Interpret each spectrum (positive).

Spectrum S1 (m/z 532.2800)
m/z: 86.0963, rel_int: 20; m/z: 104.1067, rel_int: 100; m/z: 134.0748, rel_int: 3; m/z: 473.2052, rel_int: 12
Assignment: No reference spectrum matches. Formula: undetermined. Low-mass fragments fit 104.1067 C5H14NO+, 86.0963 C5H12N+. Possible markers: 104.1067 (choline), 86.0963 (leucine or isoleucine immonium). RT = 349 s

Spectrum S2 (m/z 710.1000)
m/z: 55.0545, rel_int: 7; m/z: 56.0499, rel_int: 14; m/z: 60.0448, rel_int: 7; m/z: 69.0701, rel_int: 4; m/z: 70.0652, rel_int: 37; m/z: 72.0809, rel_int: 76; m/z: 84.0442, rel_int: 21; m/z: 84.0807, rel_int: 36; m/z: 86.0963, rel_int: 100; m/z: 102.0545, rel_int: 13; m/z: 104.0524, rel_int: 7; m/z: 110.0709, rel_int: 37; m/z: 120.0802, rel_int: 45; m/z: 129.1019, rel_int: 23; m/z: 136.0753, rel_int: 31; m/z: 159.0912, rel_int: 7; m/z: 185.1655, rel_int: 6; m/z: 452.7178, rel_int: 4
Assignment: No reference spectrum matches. Formula: undetermined. Low-mass fragments fit 159.0912 C10H11N2+, 136.0753 C8H10NO+, 129.1019 C6H13N2O+, 120.0802 C8H10N+, 110.0709 C5H8N3+, 102.0545 C4H8NO2+, 86.0963 C5H12N+, 84.0807 C5H10N+, 84.0442 C4H6NO+, 72.0809 C4H10N+, 70.0652 C4H8N+, 60.0448 C2H6NO+, 56.0499 C3H6N+, 55.0545 C4H7+. Possible markers: 136.0753 (tyrosine immonium), 120.0802 (phenylalanine immonium), 110.0709 (histidine immonium). RT = 352 s

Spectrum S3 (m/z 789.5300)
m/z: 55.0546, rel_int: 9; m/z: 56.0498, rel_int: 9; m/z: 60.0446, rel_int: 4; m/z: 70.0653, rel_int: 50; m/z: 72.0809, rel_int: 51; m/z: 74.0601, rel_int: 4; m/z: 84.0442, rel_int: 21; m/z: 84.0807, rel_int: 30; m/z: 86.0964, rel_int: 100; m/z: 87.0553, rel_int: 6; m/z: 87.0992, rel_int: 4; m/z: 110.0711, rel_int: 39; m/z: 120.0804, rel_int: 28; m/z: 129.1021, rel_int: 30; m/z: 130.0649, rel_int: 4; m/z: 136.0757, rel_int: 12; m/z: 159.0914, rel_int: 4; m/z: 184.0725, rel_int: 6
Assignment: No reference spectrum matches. Formula: undetermined. Low-mass fragments fit 136.0757 C8H10NO+, 129.1021 C6H13N2O+, 120.0804 C8H10N+, 110.0711 C5H8N3+, 87.0553 C3H7N2O+, 86.0964 C5H12N+, 84.0807 C5H10N+, 84.0442 C4H6NO+, 72.0809 C4H10N+, 70.0653 C4H8N+, 56.0498 C3H6N+, 55.0546 C4H7+. Possible markers: 120.0804 (phenylalanine immonium), 110.0711 (histidine immonium), 84.0807 (lysine or pipecolate immonium). RT = 351 s

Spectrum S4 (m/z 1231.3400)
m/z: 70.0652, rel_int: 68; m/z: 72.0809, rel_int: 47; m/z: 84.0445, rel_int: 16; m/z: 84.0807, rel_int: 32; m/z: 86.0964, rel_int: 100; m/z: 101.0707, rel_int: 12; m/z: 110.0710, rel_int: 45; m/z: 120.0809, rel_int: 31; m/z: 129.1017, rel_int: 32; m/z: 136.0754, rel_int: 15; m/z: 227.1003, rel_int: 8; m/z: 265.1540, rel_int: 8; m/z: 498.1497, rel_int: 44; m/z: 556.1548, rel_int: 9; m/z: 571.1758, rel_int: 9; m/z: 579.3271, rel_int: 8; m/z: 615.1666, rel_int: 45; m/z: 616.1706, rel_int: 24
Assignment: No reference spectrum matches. Formula: undetermined. Low-mass fragments fit 136.0754 C8H10NO+, 129.1017 C6H13N2O+, 120.0809 C8H10N+, 110.0710 C5H8N3+, 101.0707 C4H9N2O+, 86.0964 C5H12N+, 84.0807 C5H10N+, 84.0445 C4H6NO+, 72.0809 C4H10N+, 70.0652 C4H8N+. Possible markers: 136.0754 (tyrosine immonium), 120.0809 (phenylalanine immonium), 110.0710 (histidine immonium). RT = 324 s

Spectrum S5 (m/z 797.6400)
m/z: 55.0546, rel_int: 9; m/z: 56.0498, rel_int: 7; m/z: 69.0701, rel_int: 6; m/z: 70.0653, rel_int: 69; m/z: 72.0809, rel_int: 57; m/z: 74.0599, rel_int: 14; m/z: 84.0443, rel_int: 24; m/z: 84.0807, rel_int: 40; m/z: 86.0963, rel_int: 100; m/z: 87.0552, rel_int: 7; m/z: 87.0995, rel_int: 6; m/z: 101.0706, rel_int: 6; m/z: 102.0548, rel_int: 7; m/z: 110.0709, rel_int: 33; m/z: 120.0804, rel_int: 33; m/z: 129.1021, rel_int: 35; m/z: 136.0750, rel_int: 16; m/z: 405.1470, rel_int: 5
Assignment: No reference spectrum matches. Formula: undetermined. Low-mass fragments fit 136.0750 C8H10NO+, 129.1021 C6H13N2O+, 120.0804 C8H10N+, 110.0709 C5H8N3+, 102.0548 C4H8NO2+, 101.0706 C4H9N2O+, 87.0552 C3H7N2O+, 86.0963 C5H12N+, 84.0807 C5H10N+, 84.0443 C4H6NO+, 74.0599 C3H8NO+, 72.0809 C4H10N+, 70.0653 C4H8N+, 69.0701 C5H9+, 56.0498 C3H6N+, 55.0546 C4H7+. Possible markers: 136.0750 (tyrosine immonium), 120.0804 (phenylalanine immonium), 110.0709 (histidine immonium). RT = 332 s

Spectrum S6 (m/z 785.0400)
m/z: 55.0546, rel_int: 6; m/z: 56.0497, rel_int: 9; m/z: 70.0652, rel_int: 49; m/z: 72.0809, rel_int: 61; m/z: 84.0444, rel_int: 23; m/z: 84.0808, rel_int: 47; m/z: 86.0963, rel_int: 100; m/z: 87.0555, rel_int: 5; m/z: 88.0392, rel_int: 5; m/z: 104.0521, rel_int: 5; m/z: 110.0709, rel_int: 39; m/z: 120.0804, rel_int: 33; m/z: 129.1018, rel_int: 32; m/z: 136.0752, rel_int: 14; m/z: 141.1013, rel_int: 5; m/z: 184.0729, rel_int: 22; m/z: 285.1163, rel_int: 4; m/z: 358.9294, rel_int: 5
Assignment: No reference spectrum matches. Formula: undetermined. Low-mass fragments fit 136.0752 C8H10NO+, 129.1018 C6H13N2O+, 120.0804 C8H10N+, 110.0709 C5H8N3+, 87.0555 C3H7N2O+, 86.0963 C5H12N+, 84.0808 C5H10N+, 84.0444 C4H6NO+, 72.0809 C4H10N+, 70.0652 C4H8N+, 56.0497 C3H6N+, 55.0546 C4H7+. Possible markers: 120.0804 (phenylalanine immonium), 110.0709 (histidine immonium), 84.0808 (lysine or pipecolate immonium). RT = 346 s

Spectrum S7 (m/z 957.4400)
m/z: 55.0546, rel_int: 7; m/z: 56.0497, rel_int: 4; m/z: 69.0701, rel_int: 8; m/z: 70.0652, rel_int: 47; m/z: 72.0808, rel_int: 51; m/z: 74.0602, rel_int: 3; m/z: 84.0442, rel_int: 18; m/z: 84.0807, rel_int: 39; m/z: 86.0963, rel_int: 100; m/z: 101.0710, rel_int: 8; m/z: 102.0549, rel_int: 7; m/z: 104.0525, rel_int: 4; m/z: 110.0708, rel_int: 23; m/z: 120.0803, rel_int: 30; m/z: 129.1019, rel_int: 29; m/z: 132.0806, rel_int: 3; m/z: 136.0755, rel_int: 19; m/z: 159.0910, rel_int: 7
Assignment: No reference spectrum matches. Formula: undetermined. Low-mass fragments fit 159.0910 C10H11N2+, 136.0755 C8H10NO+, 129.1019 C6H13N2O+, 120.0803 C8H10N+, 110.0708 C5H8N3+, 102.0549 C4H8NO2+, 101.0710 C4H9N2O+, 86.0963 C5H12N+, 84.0807 C5H10N+, 84.0442 C4H6NO+, 72.0808 C4H10N+, 70.0652 C4H8N+, 69.0701 C5H9+, 55.0546 C4H7+. Possible markers: 136.0755 (tyrosine immonium), 120.0803 (phenylalanine immonium), 110.0708 (histidine immonium). RT = 325 s

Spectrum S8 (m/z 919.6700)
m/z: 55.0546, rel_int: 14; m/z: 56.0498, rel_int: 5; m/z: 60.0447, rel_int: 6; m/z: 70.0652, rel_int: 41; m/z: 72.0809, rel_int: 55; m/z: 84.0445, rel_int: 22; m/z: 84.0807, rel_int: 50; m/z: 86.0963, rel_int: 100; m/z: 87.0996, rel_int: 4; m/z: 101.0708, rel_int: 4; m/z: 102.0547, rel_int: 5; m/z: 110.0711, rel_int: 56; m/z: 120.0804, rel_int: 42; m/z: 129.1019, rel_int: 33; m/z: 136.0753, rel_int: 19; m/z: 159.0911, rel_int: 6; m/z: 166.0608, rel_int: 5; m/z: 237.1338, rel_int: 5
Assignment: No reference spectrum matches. Formula: undetermined. Low-mass fragments fit 159.0911 C10H11N2+, 136.0753 C8H10NO+, 129.1019 C6H13N2O+, 120.0804 C8H10N+, 110.0711 C5H8N3+, 102.0547 C4H8NO2+, 86.0963 C5H12N+, 84.0807 C5H10N+, 84.0445 C4H6NO+, 72.0809 C4H10N+, 70.0652 C4H8N+, 60.0447 C2H6NO+, 56.0498 C3H6N+, 55.0546 C4H7+. Possible markers: 136.0753 (tyrosine immonium), 120.0804 (phenylalanine immonium), 110.0711 (histidine immonium). RT = 351 s

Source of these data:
Species: Mus musculus
Mass spectrometer: Q Exactive
Study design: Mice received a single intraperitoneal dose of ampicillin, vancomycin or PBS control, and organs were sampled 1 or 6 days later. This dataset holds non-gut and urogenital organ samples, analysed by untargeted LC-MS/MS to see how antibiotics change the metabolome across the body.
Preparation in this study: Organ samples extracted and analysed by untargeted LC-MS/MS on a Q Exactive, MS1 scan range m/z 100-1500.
This injection: sex: female
Dataset: ABX 3D Mouse Plates 22-28
Accession: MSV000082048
